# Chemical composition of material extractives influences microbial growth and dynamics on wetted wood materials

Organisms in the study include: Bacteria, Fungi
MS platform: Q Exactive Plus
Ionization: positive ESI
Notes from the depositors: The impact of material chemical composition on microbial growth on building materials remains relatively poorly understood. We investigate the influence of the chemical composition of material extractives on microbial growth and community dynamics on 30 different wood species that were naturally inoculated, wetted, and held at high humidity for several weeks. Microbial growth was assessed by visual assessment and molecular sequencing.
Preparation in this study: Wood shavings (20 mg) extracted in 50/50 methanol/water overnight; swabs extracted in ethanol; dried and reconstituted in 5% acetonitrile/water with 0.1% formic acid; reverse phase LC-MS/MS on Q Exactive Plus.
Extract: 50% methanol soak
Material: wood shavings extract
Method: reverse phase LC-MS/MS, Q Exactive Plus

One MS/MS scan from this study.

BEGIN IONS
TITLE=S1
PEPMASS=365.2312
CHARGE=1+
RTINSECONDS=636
193.122 999 C12H17O2+
107.085 315 C8H11+
121.101 152 C9H13+
211.094 150
81.070 145 C6H9+
79.054 139 C6H7+
147.116 120 C11H15+
93.070 119 C7H9+
109.101 108 C8H13+
135.117 104 C10H15+
145.101 91 C11H13+
133.101 90 C10H13+
67.054 88 C5H7+
111.081 87 C7H11O+
159.116 81 C12H15+
175.112 78 C12H15O+
81.074 76
95.085 74 C7H11+
144.109 69
177.161 68
95.049 68 C6H7O+
END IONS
Ion formula probably C21H33O5+. Confidence 0.79.
Chance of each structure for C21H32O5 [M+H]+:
Mycinamicin IV aglycone, CCC1OC(=O)C=CC(C)C(O)C(C)CC(C)C(=O)C=CC=CC1CO, p=0.17
Galbonolide B, C=C1C=C(C)C(CC)OC(=O)C(C)C(=O)C(O)(CO)CC(C)=CC(C)C1, p=0.06
Pteridic acid A, CCC1C=CC2(OC1C)OC(C(C)C=CC=CC(=O)O)C(C)C(O)C2C, p=0.05
something else, p=0.72
